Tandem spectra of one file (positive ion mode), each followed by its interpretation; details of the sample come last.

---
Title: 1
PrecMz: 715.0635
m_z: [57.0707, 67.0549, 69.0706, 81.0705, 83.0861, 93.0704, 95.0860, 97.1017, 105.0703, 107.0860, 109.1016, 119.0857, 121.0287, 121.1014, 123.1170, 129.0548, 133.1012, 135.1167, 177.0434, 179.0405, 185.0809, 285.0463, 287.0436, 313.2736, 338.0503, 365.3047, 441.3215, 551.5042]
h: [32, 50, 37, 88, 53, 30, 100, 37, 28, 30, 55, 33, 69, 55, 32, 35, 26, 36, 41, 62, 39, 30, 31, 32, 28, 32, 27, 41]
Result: By mass alone: 135.1167 C10H15+, 133.1012 C10H13+, 129.0548 C6H9O3+, 123.1170 C9H15+, 121.1014 C9H13+, 119.0857 C9H11+, 109.1016 C8H13+, 107.0860 C8H11+, 105.0703 C8H9+, 97.1017 C7H13+, 95.0860 C7H11+, 93.0704 C7H9+, 83.0861 C6H11+, 81.0705 C6H9+, 69.0706 C5H9+. Elutes at 25.6 min.

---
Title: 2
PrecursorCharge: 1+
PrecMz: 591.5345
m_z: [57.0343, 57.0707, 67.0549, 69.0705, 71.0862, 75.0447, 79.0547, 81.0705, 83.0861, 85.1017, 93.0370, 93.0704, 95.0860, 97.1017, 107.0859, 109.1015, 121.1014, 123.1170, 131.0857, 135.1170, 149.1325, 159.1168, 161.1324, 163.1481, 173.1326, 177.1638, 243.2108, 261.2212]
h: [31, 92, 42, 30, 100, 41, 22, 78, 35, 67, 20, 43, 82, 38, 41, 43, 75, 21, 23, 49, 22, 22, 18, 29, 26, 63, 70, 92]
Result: Best ion formula, uncertain: C38H71O4+. Class: Glycerolipids. Confidence 0.86. Elutes at 25.6 min.
Annotated peaks: m/z 57.0343 C3H5O+; m/z 57.0707 C4H9+; m/z 67.0549 C5H7+; m/z 69.0705 C5H9+; m/z 71.0862 C5H11+; m/z 75.0447 C3H7O2+; m/z 79.0547 C6H7+; m/z 81.0705 C6H9+; m/z 83.0861 C6H11+; m/z 85.1017 C6H13+; m/z 93.0704 C7H9+; m/z 95.0860 C7H11+; m/z 97.1017 C7H13+; m/z 107.0859 C8H11+; m/z 109.1015 C8H13+; m/z 121.1014 C9H13+; m/z 123.1170 C9H15+; m/z 131.0857 C10H11+; m/z 135.1170 C10H15+; m/z 149.1325 C11H17+; m/z 159.1168 C12H15+; m/z 161.1324 C12H17+; m/z 163.1481 C12H19+; m/z 173.1326 C13H17+; m/z 177.1638 C13H21+; m/z 243.2108 C18H27+; m/z 261.2212 C18H29O+

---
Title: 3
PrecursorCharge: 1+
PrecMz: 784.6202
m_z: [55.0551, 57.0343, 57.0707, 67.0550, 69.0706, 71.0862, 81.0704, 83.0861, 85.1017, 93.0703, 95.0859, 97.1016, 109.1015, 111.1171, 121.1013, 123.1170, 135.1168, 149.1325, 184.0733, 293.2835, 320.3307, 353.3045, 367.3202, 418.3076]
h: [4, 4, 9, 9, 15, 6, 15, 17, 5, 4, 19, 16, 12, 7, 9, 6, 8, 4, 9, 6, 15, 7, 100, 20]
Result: Best ion formula, uncertain: C45H87NO7P+. Elutes at 25.6 min.

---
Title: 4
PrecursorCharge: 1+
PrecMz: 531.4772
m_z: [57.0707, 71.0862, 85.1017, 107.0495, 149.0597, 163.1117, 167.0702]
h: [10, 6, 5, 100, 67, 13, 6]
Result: [M+H]+ of C35H62O3; probably Irganox 1076, CCCCCCCCCCCCCCCCCCOC(=O)CCc1cc(C(C)(C)C)c(O)c(C(C)(C)C)c1 or a near isomer. Class: Fatty Acyls. Confidence 0.77. Elutes at 25.6 min.
Annotated peaks: m/z 57.0707 C4H9+; m/z 71.0862 C5H11+; m/z 85.1017 C6H13+; m/z 107.0495 C7H7O+; m/z 149.0597 C9H9O2+; m/z 163.1117 C11H15O+; m/z 167.0702 C9H11O3+
Chance of each structure for C35H62O3 [M+H]+: Irganox 1076, CCCCCCCCCCCCCCCCCCOC(=O)CCc1cc(C(C)(C)C)c(O)c(C(C)(C)C)c1 0.77; octadecyl 3-[3,5-di(butan-2-yl)-4-hydroxyphenyl]propanoate, CCCCCCCCCCCCCCCCCCOC(=O)CCc1cc(C(C)CC)c(O)c(C(C)CC)c1 0.04; other 0.19

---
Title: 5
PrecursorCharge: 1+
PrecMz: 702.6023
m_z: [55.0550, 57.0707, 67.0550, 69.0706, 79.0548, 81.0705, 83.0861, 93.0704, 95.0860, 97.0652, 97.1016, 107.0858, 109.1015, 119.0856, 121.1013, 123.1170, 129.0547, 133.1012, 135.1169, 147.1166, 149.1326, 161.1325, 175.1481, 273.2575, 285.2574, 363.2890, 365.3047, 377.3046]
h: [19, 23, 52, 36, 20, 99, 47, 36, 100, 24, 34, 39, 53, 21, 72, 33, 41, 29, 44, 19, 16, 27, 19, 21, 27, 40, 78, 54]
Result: Best ion formula, uncertain: C44H80NO5+. Confidence 0.54. Elutes at 25.6 min.
Annotated peaks: m/z 55.0550 C4H7+; m/z 57.0707 C4H9+; m/z 67.0550 C5H7+; m/z 69.0706 C5H9+; m/z 79.0548 C6H7+; m/z 81.0705 C6H9+; m/z 83.0861 C6H11+; m/z 93.0704 C7H9+; m/z 95.0860 C7H11+; m/z 97.0652 C6H9O+; m/z 97.1016 C7H13+; m/z 107.0858 C8H11+; m/z 109.1015 C8H13+; m/z 119.0856 C9H11+; m/z 121.1013 C9H13+; m/z 123.1170 C9H15+; m/z 129.0547 C6H9O3+; m/z 133.1012 C10H13+; m/z 135.1169 C10H15+; m/z 147.1166 C11H15+; m/z 149.1326 C11H17+; m/z 161.1325 C12H17+; m/z 175.1481 C13H19+; m/z 273.2575 C20H33+

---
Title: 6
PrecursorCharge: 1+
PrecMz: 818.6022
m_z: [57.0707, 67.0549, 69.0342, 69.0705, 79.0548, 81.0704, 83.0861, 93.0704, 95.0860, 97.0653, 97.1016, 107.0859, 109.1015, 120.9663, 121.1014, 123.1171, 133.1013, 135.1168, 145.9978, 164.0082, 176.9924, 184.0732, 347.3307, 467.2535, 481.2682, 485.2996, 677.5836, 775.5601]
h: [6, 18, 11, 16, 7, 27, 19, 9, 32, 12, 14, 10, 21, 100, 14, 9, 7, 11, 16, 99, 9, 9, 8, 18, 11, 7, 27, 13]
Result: Best ion formula, uncertain: C46H86NNaO7P+. This ion alone may not settle the call. Confidence 0.78. Elutes at 25.6 min.
Annotated peaks: m/z 57.0707 C4H9+; m/z 67.0549 C5H7+; m/z 69.0342 C4H5O+; m/z 69.0705 C5H9+; m/z 79.0548 C6H7+; m/z 81.0704 C6H9+; m/z 83.0861 C6H11+; m/z 93.0704 C7H9+; m/z 95.0860 C7H11+; m/z 97.0653 C6H9O+; m/z 97.1016 C7H13+; m/z 107.0859 C8H11+; m/z 109.1015 C8H13+; m/z 121.1014 C9H13+; m/z 123.1171 C9H15+; m/z 133.1013 C10H13+; m/z 135.1168 C10H15+; m/z 145.9978 C2H6NNaO3P+; m/z 164.0082 C2H8NNaO4P+; m/z 176.9924 C3H7NaO5P+; m/z 467.2535 C23H41NaO6P+

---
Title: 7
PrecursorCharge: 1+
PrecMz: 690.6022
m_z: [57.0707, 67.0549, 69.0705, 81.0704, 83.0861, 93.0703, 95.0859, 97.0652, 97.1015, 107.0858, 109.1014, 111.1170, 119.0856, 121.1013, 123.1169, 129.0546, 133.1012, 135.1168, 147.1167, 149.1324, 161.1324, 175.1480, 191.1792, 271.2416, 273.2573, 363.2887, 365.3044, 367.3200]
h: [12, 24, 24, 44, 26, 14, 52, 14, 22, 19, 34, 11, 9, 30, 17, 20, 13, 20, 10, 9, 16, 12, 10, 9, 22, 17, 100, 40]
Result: Ion formula C43H80NO5+; adduct and structure open. Class: Glycerolipids. Confidence 1.00. Elutes at 25.7 min.
Annotated peaks: m/z 57.0707 C4H9+; m/z 67.0549 C5H7+; m/z 69.0705 C5H9+; m/z 81.0704 C6H9+; m/z 83.0861 C6H11+; m/z 93.0703 C7H9+; m/z 95.0859 C7H11+; m/z 97.0652 C6H9O+; m/z 97.1015 C7H13+; m/z 107.0858 C8H11+; m/z 109.1014 C8H13+; m/z 111.1170 C8H15+; m/z 119.0856 C9H11+; m/z 121.1013 C9H13+; m/z 123.1169 C9H15+; m/z 129.0546 C6H9O3+; m/z 133.1012 C10H13+; m/z 135.1168 C10H15+; m/z 147.1167 C11H15+; m/z 149.1324 C11H17+; m/z 161.1324 C12H17+; m/z 175.1480 C13H19+; m/z 191.1792 C14H23+

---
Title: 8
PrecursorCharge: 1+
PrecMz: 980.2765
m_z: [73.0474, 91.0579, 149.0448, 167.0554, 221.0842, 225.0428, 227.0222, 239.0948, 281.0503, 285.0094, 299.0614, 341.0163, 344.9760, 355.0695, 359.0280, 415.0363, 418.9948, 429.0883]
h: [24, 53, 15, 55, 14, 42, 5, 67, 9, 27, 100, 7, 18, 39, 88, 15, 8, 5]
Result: Likely siloxane background ion. Confidence 0.95. Elutes at 25.7 min.

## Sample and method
Organism listed for the study: Bathymodiolus antarcticus|1684310
Mass spectrometer: Q Exactive
Preparation in this study: Gill filament tissue extracts analysed by UPLC-MS/MS on a Q Exactive.
Material: gill filament
Study: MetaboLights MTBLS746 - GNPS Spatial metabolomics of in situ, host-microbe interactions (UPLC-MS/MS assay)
Keywords: GNPS Metabolomics MetaboLights
